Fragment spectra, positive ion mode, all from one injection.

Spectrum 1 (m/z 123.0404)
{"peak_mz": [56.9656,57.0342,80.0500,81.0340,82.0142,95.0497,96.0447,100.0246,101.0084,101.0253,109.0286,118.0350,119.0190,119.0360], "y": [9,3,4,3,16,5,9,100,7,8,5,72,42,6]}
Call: Probably not a sample metabolite as such: magnesium adduct ion, MgC4H7N2O+. CE 27.5.

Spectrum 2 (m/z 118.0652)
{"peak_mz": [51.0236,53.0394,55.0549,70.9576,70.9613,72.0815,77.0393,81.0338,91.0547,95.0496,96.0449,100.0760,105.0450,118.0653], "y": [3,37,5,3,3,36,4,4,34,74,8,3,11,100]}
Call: Ion formula C8H8N+; adduct and structure open. CE 27.5.

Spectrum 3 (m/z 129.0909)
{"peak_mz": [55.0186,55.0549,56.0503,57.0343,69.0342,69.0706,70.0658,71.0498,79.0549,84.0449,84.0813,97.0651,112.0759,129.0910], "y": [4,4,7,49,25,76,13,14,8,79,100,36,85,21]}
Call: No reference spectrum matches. No formula scored well. Precursor loses CH4O to 97.0651, C2H4O2 to 69.0706. Low-mass fragments fit 97.0651 C6H9O+, 84.0813 C5H10N+, 84.0449 C4H6NO+, 71.0498 C4H7O+, 70.0658 C4H8N+, 69.0706 C5H9+, 69.0342 C4H5O+. Commonly read as 84.0813 (lysine or pipecolate immonium), 84.0449 (glutamate or glutamine fragment), though other structures fit. CE 27.5.

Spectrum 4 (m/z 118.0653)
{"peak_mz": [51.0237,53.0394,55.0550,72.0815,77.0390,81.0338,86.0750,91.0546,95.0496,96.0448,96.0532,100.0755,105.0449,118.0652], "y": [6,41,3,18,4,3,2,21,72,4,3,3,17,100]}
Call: Ion formula C8H8N+; adduct and structure open. CE 27.5.

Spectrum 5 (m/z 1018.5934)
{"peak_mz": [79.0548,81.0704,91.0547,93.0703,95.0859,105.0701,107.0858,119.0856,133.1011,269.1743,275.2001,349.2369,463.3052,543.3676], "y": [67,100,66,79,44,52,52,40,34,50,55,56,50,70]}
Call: Ion formula probably C51H88NO19+. CE 27.5.
Peaks: 79.0548 C6H7+; 81.0704 C6H9+; 91.0547 C7H7+; 93.0703 C7H9+; 95.0859 C7H11+; 105.0701 C8H9+; 107.0858 C8H11+; 119.0856 C9H11+; 133.1011 C10H13+; 269.1743 C15H25O4+; 275.2001 C18H27O2+; 349.2369 C21H33O4+; 463.3052 C27H43O6+

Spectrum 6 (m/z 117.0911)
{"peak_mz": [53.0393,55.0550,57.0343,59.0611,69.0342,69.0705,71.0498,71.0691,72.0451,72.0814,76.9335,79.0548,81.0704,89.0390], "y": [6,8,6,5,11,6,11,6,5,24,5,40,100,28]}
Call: Ion C6H13O2+, likely [M+H]+ of C6H12O2; structure open. CE 27.5.
Possible structures for C6H12O2 [M+H]+ (probability): Cyclohexane-1,2-diol, OC1CCCCC1O 35%; OCC1CCCCO1 4%; none of these 61%
Peaks: 53.0393 C4H5+ (loss of C2H8O2); 55.0550 C4H7+ (loss of C2H6O2); 57.0343 C3H5O+ (loss of C3H8O); 69.0342 C4H5O+ (loss of C2H8O); 69.0705 C5H9+ (loss of CH4O2); 71.0498 C4H7O+ (loss of C2H6O); 81.0704 C6H9+ (loss of 2 H2O)

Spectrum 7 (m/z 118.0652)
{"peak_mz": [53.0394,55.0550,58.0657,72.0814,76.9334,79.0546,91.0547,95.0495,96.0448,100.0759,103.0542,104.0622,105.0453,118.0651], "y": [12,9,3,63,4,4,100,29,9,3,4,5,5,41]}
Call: Ion formula probably C8H8N+. CE 27.5.
Peaks: 53.0394 C4H5+ (loss of C4H3N); 91.0547 C7H7+ (loss of HCN)

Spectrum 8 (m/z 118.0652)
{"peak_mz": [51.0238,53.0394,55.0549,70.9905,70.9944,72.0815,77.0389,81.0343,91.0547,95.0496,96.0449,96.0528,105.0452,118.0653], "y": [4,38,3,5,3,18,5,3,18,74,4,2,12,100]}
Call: Ion formula C8H8N+; adduct and structure open. CE 27.5.

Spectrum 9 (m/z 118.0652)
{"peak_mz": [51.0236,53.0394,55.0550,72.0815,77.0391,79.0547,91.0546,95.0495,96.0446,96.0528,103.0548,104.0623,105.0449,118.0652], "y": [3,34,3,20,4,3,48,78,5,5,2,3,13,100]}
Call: Ion formula probably C8H8N+. CE 27.5.

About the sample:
Study organism: Hypericum longistylum
MS platform: Q Exactive
Title: Reference metabolome of Hypericum longistylum, several tissues, redundant spectra removed
